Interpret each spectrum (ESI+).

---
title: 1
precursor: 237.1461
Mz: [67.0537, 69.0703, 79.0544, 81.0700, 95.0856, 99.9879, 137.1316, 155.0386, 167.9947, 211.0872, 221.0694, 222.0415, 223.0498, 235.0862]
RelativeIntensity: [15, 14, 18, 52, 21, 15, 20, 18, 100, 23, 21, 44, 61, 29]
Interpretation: Tentative composition C12H22NaO3+. This spectrum alone may not be enough to confirm it. Much of the strong signal is not assigned to this ion. Retention 1123 s.

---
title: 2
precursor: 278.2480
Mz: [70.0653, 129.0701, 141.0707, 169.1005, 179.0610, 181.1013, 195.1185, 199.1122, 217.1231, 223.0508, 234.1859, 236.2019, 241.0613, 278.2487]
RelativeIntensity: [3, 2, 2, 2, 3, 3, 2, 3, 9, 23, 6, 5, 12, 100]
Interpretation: Neutral losses: C3H6 to 236.2019. Fragments with one fitting formula: 70.0653 C4H8N+. Retention 1052 s.

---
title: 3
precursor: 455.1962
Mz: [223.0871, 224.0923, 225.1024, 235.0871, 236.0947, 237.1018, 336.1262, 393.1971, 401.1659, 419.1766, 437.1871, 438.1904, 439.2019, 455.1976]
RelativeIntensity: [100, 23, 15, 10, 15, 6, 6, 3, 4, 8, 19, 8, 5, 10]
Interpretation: Ranked ion formulas (unconfirmed): C28H27N2O4+, score 0.90; C20H31N4O6S+, score 0.10. If right, neutral C28H26N2O4, [M+H]+. Assuming C28H27N2O4+: peaks explained: 437.1871 C28H25N2O3+, 419.1766 C28H23N2O2+, 401.1659 C28H21N2O+, 235.0871 C15H11N2O+, 225.1024 C14H13N2O+, 223.0871 C14H11N2O+. Neutral losses: H2O to 437.1871. Retention 1098 s.

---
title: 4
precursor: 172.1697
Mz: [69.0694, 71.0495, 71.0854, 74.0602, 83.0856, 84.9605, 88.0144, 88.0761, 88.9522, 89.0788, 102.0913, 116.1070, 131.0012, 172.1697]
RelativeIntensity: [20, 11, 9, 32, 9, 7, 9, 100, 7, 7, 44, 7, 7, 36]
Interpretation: Likely Decanamide, CCCCCCCCCC(N)=O (C10H21NO, [M+H]+). Likely class: Fatty Acyls. Retention 1129 s.
Chance of each structure for C10H21NO [M+H]+: Decanamide, CCCCCCCCCC(N)=O 70%; something else 30%
Peak formulas, by exact mass: 69.0694 C5H9+ (C5H13NO lost); 71.0495 C4H7O+ (C6H15N lost); 71.0854 C5H11+ (C5H11NO lost); 74.0602 C3H8NO+ (C7H14 lost); 83.0856 C6H11+ (C4H11NO lost); 88.0761 C4H10NO+ (C6H12 lost); 102.0913 C5H12NO+ (C5H10 lost); 116.1070 C6H14NO+ (C4H8 lost); 172.1697 C10H22NO+ (precursor)

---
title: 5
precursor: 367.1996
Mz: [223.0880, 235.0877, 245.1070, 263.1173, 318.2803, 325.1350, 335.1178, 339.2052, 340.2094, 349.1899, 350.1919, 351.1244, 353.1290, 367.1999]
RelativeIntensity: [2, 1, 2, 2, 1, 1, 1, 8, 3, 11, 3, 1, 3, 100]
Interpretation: C20H28N2NaO3+; most likely C20H28N2O3 as [M+Na]+. No structure assigned. Retention 1117 s.
Peak formulas, by exact mass: 339.2052 C19H28N2NaO2+ (CO lost); 349.1899 C20H26N2NaO2+ (H2O lost); 367.1999 C20H28N2NaO3+ (precursor)

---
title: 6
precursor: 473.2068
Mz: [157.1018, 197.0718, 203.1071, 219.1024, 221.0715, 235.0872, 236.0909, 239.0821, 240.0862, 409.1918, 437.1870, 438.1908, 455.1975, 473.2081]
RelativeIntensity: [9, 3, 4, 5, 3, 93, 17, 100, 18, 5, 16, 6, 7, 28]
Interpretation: C28H29N2O5+; most likely C28H28N2O5 as [M+H]+. No structure assigned. Retention 1087 s.
Peak formulas, by exact mass: 157.1018 C12H13+; 219.1024 C13H15O3+; 235.0872 C15H11N2O+; 239.0821 C14H11N2O2+; 409.1918 C27H25N2O2+ (CH2O2 + H2O lost); 437.1870 C28H25N2O3+ (2 H2O lost); 455.1975 C28H27N2O4+ (H2O lost); 473.2081 C28H29N2O5+ (precursor)

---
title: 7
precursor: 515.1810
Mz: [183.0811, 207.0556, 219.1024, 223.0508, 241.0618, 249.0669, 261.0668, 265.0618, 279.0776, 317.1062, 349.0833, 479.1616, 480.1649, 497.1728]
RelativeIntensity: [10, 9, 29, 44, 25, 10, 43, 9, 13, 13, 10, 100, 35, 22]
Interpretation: C29H27N2O7+; most likely C29H26N2O7 as [M+H]+. No structure assigned. Retention 1067 s.
Peak formulas, by exact mass: 183.0811 C13H11O+; 207.0556 C13H7N2O+; 219.1024 C13H15O3+; 223.0508 C13H7N2O2+; 241.0618 C13H9N2O3+; 249.0669 C15H9N2O2+; 261.0668 C16H9N2O2+; 265.0618 C15H9N2O3+; 279.0776 C16H11N2O3+; 317.1062 C20H15NO3+•; 349.0833 C19H13N2O5+ (C10H14O2 lost); 479.1616 C29H23N2O5+ (2 H2O lost); 497.1728 C29H25N2O6+ (H2O lost)

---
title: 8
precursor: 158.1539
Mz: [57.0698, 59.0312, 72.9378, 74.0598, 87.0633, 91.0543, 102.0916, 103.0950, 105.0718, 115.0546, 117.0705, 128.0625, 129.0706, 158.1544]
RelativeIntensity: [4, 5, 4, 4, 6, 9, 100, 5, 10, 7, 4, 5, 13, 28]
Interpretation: C9H20NO+; most likely C9H19NO as [M+H]+. No structure assigned. Retention 1055 s.
Peak formulas, by exact mass: 102.0916 C5H12NO+ (C4H8 lost); 158.1544 C9H20NO+ (precursor)

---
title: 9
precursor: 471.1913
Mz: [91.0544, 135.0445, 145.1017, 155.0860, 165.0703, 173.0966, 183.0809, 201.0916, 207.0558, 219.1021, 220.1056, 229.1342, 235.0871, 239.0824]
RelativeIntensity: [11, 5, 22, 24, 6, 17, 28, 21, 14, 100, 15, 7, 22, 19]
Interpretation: Tentative composition C28H27N2O5+. Retention 1133 s.
Peak formulas, by exact mass: 91.0544 C7H7+; 135.0445 C8H7O2+; 145.1017 C11H13+; 155.0860 C12H11+; 165.0703 C13H9+; 173.0966 C12H13O+; 183.0809 C13H11O+; 201.0916 C13H13O2+; 207.0558 C13H7N2O+; 219.1021 C13H15O3+; 229.1342 C14H17N2O+; 235.0871 C15H11N2O+; 239.0824 C14H11N2O2+

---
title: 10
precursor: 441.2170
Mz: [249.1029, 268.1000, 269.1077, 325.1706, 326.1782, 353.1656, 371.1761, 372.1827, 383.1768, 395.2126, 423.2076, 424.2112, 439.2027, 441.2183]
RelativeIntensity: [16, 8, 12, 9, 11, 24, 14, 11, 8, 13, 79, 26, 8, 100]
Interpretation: Tentative composition C28H29N2O3+. Retention 1121 s.
Peak formulas, by exact mass: 249.1029 C16H13N2O+ (C12H16O2 lost); 268.1000 C19H12N2+•; 269.1077 C19H13N2+ (C9H16O3 lost); 325.1706 C23H21N2+ (C5H8O3 lost); 326.1782 C23H22N2+•; 353.1656 C24H21N2O+ (C4H8O2 lost); 371.1761 C24H23N2O2+ (C4H6O lost); 372.1827 C24H24N2O2+•; 383.1768 C25H23N2O2+ (C3H6O lost); 395.2126 C27H27N2O+ (CH2O2 lost); 423.2076 C28H27N2O2+ (H2O lost); 441.2183 C28H29N2O3+ (precursor)

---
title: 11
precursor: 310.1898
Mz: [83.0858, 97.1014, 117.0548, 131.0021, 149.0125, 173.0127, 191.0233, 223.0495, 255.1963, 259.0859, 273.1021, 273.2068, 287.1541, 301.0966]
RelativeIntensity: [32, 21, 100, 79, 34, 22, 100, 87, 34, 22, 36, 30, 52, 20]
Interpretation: Fragments with one fitting formula: 117.0548 C5H9O3+, 97.1014 C7H13+, 83.0858 C6H11+. Retention 1080 s.

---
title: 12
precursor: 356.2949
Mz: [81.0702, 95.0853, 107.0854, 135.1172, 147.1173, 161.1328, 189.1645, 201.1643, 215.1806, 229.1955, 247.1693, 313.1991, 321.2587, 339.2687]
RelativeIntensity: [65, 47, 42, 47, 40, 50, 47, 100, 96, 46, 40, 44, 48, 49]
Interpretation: C24H38NO+; most likely C24H41NO3 as [M+H-2H2O]+. No structure assigned. Likely class: Steroids and steroid derivatives. Retention 1084 s.
Chance of each structure: CC(CCC(N)=O)C1CCC2C3CC(O)C4CC(O)CCC4(C)C3CCC12C as [M+H-2H2O]+ (in silico) 8%; CC(CCC(N)=O)C1CCC2C3C(O)CC4CC(O)CCC4(C)C3CCC12C as [M+H-2H2O]+ 4%; CC(CCC(N)=O)C1CCC2C3CC=C4CC(O)CCC4(C)C3CCC12C as [M+H-H2O]+ 3%; something else 85%
Peak formulas, by exact mass: 81.0702 C6H9+; 95.0853 C7H11+; 107.0854 C8H11+; 135.1172 C10H15+; 147.1173 C11H15+; 161.1328 C12H17+ (C12H21NO lost); 189.1645 C14H21+ (C10H17NO lost); 201.1643 C15H21+ (C9H17NO lost); 215.1806 C16H23+ (C8H15NO lost); 229.1955 C17H25+ (C7H13NO lost); 321.2587 C24H33+ (H2O + NH3 lost); 339.2687 C24H35O+ (NH3 lost)

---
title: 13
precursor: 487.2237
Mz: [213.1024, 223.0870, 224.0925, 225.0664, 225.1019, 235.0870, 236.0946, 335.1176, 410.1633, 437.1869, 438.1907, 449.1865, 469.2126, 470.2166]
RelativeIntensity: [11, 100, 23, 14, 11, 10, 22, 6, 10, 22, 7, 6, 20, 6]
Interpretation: Ranked ion formulas (unconfirmed): C29H31N2O5+, score 0.36. Retention 1097 s.

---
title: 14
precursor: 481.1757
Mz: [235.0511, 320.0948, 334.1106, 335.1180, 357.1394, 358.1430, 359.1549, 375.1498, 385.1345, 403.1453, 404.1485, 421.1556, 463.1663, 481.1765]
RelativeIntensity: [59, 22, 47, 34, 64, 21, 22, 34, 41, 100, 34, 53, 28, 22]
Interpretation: Neutral losses: H2O to 463.1663, C2H4O2 to 421.1556, C6H10O4 to 335.1180. Retention 1127 s.

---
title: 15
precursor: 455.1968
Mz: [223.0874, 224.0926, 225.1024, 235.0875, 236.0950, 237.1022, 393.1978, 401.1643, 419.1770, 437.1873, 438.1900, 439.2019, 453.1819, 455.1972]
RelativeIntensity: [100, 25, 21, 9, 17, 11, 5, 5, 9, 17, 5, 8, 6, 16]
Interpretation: Tentative composition C28H27N2O4+. Another ion of the same compound would help confirm this. Retention 1140 s.
Peak formulas, by exact mass: 223.0874 C14H11N2O+; 225.1024 C14H13N2O+; 235.0875 C15H11N2O+; 236.0950 C15H12N2O+•; 237.1022 C15H13N2O+; 393.1978 C27H25N2O+ (CH2O3 lost); 401.1643 C28H21N2O+ (3 H2O lost); 419.1770 C28H23N2O2+ (2 H2O lost); 437.1873 C28H25N2O3+ (H2O lost); 455.1972 C28H27N2O4+ (precursor)

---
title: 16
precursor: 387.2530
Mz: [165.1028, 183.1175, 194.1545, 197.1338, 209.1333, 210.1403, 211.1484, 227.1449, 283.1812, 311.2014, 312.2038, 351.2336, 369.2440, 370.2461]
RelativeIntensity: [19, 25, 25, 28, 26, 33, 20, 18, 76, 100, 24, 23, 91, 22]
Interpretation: C24H35O4+; most likely C24H34O4 as [M+H]+. No structure assigned. Retention 1119 s.
Chance of each structure for C24H34O4 [M+H]+: Proligestone, CCC1OC2(C(C)=O)CCC3(O1)C1CCC4=CC(=O)CCC4(C)C1CCC23C 47%; 12alpha-hydroxy-3-oxochola-4,6-dien-24-oate, CC(CCC(=O)O)C1CCC2C3C=CC4=CC(=O)CCC4(C)C3CC(O)C12C 18%; 3,12-Dioxo-5beta-chol-8(14)-en-24-oic Acid, CC(CCC(=O)O)C1CCC2=C3CCC4CC(=O)CCC4(C)C3CC(=O)C21C 6%; something else 29%
Peak formulas, by exact mass: 183.1175 C14H15+; 197.1338 C15H17+ (C9H18O4 lost); 209.1333 C16H17+ (C8H18O4 lost); 210.1403 C16H18+•; 211.1484 C16H19+ (C8H16O4 lost); 311.2014 C21H27O2+ (C3H8O2 lost); 351.2336 C24H31O2+ (2 H2O lost); 369.2440 C24H33O3+ (H2O lost)

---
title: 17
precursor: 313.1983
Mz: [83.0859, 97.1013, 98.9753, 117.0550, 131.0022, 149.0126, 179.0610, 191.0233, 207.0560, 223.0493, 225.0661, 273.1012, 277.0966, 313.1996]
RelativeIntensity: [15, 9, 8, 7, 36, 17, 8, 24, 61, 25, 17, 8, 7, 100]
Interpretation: Fragments with one fitting formula: 117.0550 C5H9O3+, 97.1013 C7H13+, 83.0859 C6H11+. Retention 1078 s.

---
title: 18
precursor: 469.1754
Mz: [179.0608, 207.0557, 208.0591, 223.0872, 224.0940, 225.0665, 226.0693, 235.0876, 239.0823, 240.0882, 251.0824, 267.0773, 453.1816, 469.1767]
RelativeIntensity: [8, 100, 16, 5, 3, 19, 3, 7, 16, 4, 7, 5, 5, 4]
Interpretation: C28H25N2O5+; most likely C28H24N2O5 as [M+H]+. No structure assigned. Retention 1122 s.
Peak formulas, by exact mass: 179.0608 C12H7N2+; 207.0557 C13H7N2O+; 223.0872 C14H11N2O+; 225.0665 C13H9N2O2+; 235.0876 C15H11N2O+; 239.0823 C14H11N2O2+; 251.0824 C15H11N2O2+; 267.0773 C15H11N2O3+; 469.1767 C28H25N2O5+ (precursor)

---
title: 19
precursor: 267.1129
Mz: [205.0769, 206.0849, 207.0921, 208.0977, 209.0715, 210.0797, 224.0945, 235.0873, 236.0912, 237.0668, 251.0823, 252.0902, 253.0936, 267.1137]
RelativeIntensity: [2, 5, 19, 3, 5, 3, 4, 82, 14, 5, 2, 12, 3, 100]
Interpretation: C16H15N2O2+; most likely C16H14N2O2 as [M+H]+. No structure assigned. Retention 1143 s.
Peak formulas, by exact mass: 207.0921 C14H11N2+ (C2H4O2 lost); 209.0715 C13H9N2O+ (C3H6O lost); 235.0873 C15H11N2O+ (CH4O lost); 237.0668 C14H9N2O2+ (C2H6 lost); 252.0902 C15H12N2O2+•; 267.1137 C16H15N2O2+ (precursor)

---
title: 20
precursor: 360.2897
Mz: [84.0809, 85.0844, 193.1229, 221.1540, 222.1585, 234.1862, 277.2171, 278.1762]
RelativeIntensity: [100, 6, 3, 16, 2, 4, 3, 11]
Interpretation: Tentative composition C23H38NO2+. Retention 1101 s.
Peak formulas, by exact mass: 84.0809 C5H10N+; 221.1540 C14H21O2+ (C9H17N lost); 234.1862 C15H24NO+ (C8H14O lost)

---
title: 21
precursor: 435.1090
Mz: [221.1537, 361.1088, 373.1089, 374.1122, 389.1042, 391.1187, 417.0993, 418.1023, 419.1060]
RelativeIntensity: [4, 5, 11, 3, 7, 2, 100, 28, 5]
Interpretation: Ranked ion formulas (unconfirmed): C25H15N4O4+, score 0.26. Neutral losses: H2O to 417.0993. Retention 1105 s.

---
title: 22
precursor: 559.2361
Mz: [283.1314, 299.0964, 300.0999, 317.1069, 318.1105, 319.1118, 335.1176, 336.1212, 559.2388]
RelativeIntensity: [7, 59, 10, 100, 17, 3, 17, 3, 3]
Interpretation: Unassigned. Retention 1064 s.

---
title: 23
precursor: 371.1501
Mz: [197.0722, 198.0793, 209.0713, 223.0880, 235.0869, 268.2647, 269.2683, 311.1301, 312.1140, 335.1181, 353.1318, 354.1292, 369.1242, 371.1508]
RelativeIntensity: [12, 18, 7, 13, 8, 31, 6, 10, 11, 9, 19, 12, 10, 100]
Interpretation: Neutral losses: C2H4O2 to 311.1301. Retention 1146 s.

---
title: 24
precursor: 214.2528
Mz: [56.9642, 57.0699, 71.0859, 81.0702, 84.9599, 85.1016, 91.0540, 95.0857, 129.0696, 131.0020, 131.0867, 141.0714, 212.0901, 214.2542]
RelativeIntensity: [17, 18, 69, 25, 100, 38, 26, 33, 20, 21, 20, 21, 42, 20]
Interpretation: C14H32N+; most likely C14H28 as [M+NH4]+. No structure assigned. Much of the strong signal is not assigned to this ion. Retention 1100 s.

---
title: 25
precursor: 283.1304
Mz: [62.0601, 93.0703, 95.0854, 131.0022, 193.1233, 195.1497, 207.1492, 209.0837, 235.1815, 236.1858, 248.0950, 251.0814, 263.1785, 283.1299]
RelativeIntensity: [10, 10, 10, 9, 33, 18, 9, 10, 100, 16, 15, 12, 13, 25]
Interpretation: Neutral losses: H2O + NH3 to 248.0950. Fragments with one fitting formula: 95.0854 C7H11+, 93.0703 C7H9+, 62.0601 C2H8NO+. Retention 1103 s.

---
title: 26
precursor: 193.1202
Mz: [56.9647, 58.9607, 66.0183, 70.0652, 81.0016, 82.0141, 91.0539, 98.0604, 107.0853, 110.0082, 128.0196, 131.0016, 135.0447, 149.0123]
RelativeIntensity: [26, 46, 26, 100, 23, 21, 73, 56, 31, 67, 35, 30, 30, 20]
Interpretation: Fragments with one fitting formula: 107.0853 C8H11+, 91.0539 C7H7+, 70.0652 C4H8N+. Possible markers: 91.0539 (benzyl or tropylium), 70.0652 (proline immonium). Retention 1142 s.

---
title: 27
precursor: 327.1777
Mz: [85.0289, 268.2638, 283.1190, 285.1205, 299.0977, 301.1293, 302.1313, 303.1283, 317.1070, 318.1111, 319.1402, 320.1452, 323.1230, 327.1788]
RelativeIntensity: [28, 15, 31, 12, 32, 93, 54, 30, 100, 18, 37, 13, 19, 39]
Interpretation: Fragments with one fitting formula: 85.0289 C4H5O2+. Retention 1067 s.

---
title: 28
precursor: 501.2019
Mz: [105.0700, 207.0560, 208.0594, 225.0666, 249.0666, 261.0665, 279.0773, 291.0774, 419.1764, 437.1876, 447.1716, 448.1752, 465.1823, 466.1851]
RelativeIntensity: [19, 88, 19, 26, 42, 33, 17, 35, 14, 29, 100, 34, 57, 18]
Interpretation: C29H29N2O6+; most likely C29H28N2O6 as [M+H]+. No structure assigned. Retention 1158 s.
Peak formulas, by exact mass: 105.0700 C8H9+; 207.0560 C13H7N2O+; 225.0666 C13H9N2O2+; 249.0666 C15H9N2O2+; 261.0665 C16H9N2O2+; 279.0773 C16H11N2O3+; 291.0774 C17H11N2O3+; 419.1764 C28H23N2O2+ (CH6O4 lost); 437.1876 C28H25N2O3+ (CH2O2 + H2O lost); 447.1716 C29H23N2O3+ (3 H2O lost); 465.1823 C29H25N2O4+ (2 H2O lost)

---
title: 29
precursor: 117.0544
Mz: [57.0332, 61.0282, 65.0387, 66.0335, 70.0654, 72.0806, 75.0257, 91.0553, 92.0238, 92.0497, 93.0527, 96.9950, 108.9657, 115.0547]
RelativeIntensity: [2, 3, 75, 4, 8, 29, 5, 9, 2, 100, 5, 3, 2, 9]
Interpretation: Tentative composition C5H9O3+. This spectrum alone may not be enough to confirm it. Much of the strong signal is not assigned to this ion. Retention 1083 s.

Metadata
Organism or sample type: Pseudomonas aurantiaca
Acquired on: maXis
Preparation in this study: Cultures grown in DMBgly, KsB, MM9 or R4 media; extracts analysed by LC-MS/MS on a maXis qTOF.
Strain: PB-St2
Medium: KsB
Data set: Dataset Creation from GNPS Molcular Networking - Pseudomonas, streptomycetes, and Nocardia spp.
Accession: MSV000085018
